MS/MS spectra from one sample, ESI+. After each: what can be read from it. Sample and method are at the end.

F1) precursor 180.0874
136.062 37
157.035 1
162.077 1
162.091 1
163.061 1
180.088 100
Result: Best ion formula, uncertain: C7H10N5O+. (p = 0.61). tR 0.3 min.
Possible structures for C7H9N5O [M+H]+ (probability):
- 2-(6-aminopurin-9-yl)ethanol, Nc1ncnc2c1ncn2CCO 29%
- 2-(6-imino-7H-purin-1-yl)ethanol, N=c1c2[nH]cnc2ncn1CCO 11%
- other 60%
Fragment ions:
- 180.088 C7H10N5O+ precursor
- 136.062 C5H6N5+ (C2H4O lost)

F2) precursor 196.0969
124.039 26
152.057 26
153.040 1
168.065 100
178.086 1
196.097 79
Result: Ion C10H14NO3+, likely [M]+ of C10H14NO3; structure open. (p = 0.84). tR 0.4 min.
Possible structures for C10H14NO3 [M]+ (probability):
- CCOC(=O)c1ccc[n+](CCO)c1 (in silico) 17%
- CCOC(=O)c1cc[n+](CCO)cc1 (in silico) 4%
- other 79%
Fragment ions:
- 196.097 C10H14NO3+ precursor
- 168.065 C8H10NO3+ (C2H4 lost)
- 124.039 C6H6NO2+ (C4H8O lost)

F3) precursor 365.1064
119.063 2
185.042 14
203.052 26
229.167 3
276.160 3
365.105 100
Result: Best ion formula, uncertain: C13H18N4NaO7+. (p = 0.66). tR 0.4 min.
Fragment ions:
- 365.105 C13H18N4NaO7+ precursor
- 203.052 C6H12NaO6+
- 185.042 C6H10NaO5+

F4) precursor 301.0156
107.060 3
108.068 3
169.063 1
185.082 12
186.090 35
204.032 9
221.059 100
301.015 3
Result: Losses from the precursor: SO3 to 221.059. Formula candidates: C10H10ClN4O3S+, score 0.30. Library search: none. tR 0.6 min.

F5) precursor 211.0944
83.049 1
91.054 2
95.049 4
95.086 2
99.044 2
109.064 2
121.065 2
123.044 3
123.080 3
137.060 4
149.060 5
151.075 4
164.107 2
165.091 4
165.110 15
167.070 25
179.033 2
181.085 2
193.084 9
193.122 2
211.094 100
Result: Composition C9H16NaO4+; not identified further. tR 0.6 min.

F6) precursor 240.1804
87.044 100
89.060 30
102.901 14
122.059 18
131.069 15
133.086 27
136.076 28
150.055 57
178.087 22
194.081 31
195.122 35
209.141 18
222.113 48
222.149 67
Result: Composition C10H26NO5+; not identified further. This scan alone may not settle the call. tR 0.6 min.

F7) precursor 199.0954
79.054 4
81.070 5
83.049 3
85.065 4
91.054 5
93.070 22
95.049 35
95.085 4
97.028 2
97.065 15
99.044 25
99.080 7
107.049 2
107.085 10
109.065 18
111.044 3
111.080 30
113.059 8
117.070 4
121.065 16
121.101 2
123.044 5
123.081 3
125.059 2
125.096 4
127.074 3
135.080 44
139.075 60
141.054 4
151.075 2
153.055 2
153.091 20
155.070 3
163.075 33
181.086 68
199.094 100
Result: Losses from the precursor: H2O to 181.086, 2 H2O to 163.075, CH2O2 to 153.091, C2H4O2 to 139.075. Low-mass fragments fit 153.091 C9H13O2+, 141.054 C7H9O3+, 123.044 C7H7O2+, 121.065 C8H9O+, 113.059 C6H9O2+, 111.080 C7H11O+, 109.065 C7H9O+, 107.085 C8H11+, 99.080 C6H11O+, 99.044 C5H7O2+, 97.065 C6H9O+, 95.085 C7H11+, 95.049 C6H7O+, 93.070 C7H9+, 91.054 C7H7+, 85.065 C5H9O+, 81.070 C6H9+, 79.054 C6H7+. No formula scored well. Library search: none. tR 0.6 min.

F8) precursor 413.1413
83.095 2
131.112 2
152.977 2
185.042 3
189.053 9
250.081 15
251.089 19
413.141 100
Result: [M+Na]+ of C17H26O10; a weak lead is COc1cc(CC(O)CO)cc(OC)c1OC1OC(CO)C(O)C(O)C1O or something close to it. (p = 0.63). tR 0.7 min.
Possible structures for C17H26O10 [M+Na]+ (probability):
- COc1cc(CC(O)CO)cc(OC)c1OC1OC(CO)C(O)C(O)C1O 63%
- other 37%
Fragment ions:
- 413.141 C17H26NaO10+ precursor
- 251.089 C11H16NaO5+
- 250.081 C11H15NaO5+•
- 189.053 C9H10NaO3+
- 185.042 C6H10NaO5+

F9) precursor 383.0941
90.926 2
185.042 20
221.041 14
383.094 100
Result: Ion C15H20NaO10+, likely [M+Na]+ of C15H20O10; structure open. (p = 0.74). tR 0.7 min.
Possible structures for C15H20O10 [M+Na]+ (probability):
- Glucosyringic acid, COc1cc(C(=O)O)cc(OC)c1OC1OC(CO)C(O)C(O)C1O 14%
- Benzoic acid + 1O, 2MeO, O-Hex, COc1cc(C(=O)OC2OC(CO)C(O)C(O)C2O)cc(OC)c1O 9%
- COc1cc(C(=O)OC2OC(CO)C(O)C(O)C2O)cc(O)c1OC 8%
- other 69%
Fragment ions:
- 383.094 C15H20NaO10+ precursor
- 221.041 C9H10NaO5+
- 185.042 C6H10NaO5+

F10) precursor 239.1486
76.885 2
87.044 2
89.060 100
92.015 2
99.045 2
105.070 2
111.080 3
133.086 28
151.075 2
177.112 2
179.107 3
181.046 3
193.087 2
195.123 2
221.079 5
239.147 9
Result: Likely pentaethylene glycol, OCCOCCOCCOCCOCCO (C10H22O6, [M+H]+). Likely class: Organooxygen compounds. (p = 0.88). tR 0.7 min.
Possible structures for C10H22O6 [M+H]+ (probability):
- pentaethylene glycol, OCCOCCOCCOCCOCCO 88%
- other 12%
Fragment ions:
- 239.147 C10H23O6+ precursor
- 133.086 C6H13O3+ (*CCOCCOCCO)
- 89.060 C4H9O2+ (*CCOCCO)

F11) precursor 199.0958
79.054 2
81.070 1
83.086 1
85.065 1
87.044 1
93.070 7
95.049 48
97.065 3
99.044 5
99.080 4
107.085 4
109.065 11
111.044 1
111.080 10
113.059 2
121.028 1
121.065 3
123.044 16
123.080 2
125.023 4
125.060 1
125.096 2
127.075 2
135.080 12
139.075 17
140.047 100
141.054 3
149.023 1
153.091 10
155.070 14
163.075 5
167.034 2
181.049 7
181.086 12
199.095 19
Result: Best ion formula, uncertain: C10H15O4+. This scan alone may not settle the call. (p = 0.80). tR 0.7 min.
Fragment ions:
- 199.095 C10H15O4+ precursor
- 181.086 C10H13O3+ (H2O lost)
- 163.075 C10H11O2+ (2 H2O lost)
- 155.070 C8H11O3+ (C2H4O lost)
- 153.091 C9H13O2+ (CH2O2 lost)
- 140.047 C7H8O3+•
- 139.075 C8H11O2+ (C2H4O2 lost)
- 123.044 C7H7O2+ (C3H8O2 lost)
- 111.080 C7H11O+ (C3H4O3 lost)
- 109.065 C7H9O+ (C3H6O3 lost)
- 107.085 C8H11+ (C2H4O4 lost)
- 99.080 C6H11O+
- 99.044 C5H7O2+
- 95.049 C6H7O+
- 93.070 C7H9+

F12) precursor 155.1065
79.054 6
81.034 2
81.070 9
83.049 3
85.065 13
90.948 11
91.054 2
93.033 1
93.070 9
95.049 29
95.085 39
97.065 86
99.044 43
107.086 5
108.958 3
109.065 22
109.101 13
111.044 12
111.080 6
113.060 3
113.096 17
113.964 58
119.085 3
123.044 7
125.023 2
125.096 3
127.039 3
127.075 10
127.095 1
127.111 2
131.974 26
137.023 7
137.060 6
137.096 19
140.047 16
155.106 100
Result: Ion C9H15O2+, likely [M+H]+ of C9H14O2; structure open. (p = 0.85). tR 0.7 min.
Fragment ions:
- 155.106 C9H15O2+ precursor
- 137.096 C9H13O+ (H2O lost)
- 127.075 C7H11O2+ (C2H4 lost)
- 113.096 C7H13O+ (C2H2O lost)
- 111.080 C7H11O+ (C2H4O lost)
- 111.044 C6H7O2+ (C3H8 lost)
- 109.101 C8H13+ (CH2O2 lost)
- 109.065 C7H9O+ (C2H6O lost)
- 107.086 C8H11+ (CH4O2 lost)
- 99.044 C5H7O2+ (C4H8 lost)
- 97.065 C6H9O+ (C3H6O lost)
- 95.085 C7H11+ (C2H4O2 lost)
- 95.049 C6H7O+ (C3H8O lost)
- 93.070 C7H9+ (C2H6O2 lost)
- 85.065 C5H9O+ (C4H6O lost)
- 81.070 C6H9+ (C3H6O2 lost)
- 79.054 C6H7+ (C3H8O2 lost)

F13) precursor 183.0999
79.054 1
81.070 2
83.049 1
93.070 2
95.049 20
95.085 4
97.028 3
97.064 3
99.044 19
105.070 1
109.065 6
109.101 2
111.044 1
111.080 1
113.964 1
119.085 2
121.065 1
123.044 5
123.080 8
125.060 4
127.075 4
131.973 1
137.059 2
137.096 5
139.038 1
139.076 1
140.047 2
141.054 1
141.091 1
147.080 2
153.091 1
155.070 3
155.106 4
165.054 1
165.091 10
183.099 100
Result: Low-mass fragments fit 155.106 C9H15O2+, 155.070 C8H11O3+, 141.091 C8H13O2+, 137.096 C9H13O+, 127.075 C7H11O2+, 125.060 C7H9O2+, 123.080 C8H11O+, 123.044 C7H7O2+, 119.085 C9H11+, 109.101 C8H13+, 109.065 C7H9O+, 105.070 C8H9+, 99.044 C5H7O2+, 97.064 C6H9O+, 97.028 C5H5O2+, 95.085 C7H11+, 95.049 C6H7O+, 93.070 C7H9+, 83.049 C5H7O+, 81.070 C6H9+. No formula scored well. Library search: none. tR 0.8 min.

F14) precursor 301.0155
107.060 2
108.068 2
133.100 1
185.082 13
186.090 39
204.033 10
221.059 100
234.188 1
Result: Losses from the precursor: SO3 to 221.059. Formula candidates: C10H10ClN4O3S+, score 0.39. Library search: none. tR 0.8 min.

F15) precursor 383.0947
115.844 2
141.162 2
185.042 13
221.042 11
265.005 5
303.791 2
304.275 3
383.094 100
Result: [M+Na]+ of C15H20O10; probably COc1cc(C(=O)OC2OC(CO)C(O)C(O)C2O)cc(O)c1OC or a near isomer. (p = 0.73). tR 0.8 min.
Fragment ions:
- 383.094 C15H20NaO10+ precursor
- 221.042 C9H10NaO5+
- 185.042 C6H10NaO5+

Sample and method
Source given for the study: Homo sapiens
Mass spectrometer: Q Exactive
Run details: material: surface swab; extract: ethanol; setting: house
Dataset: Homechem LCMS data
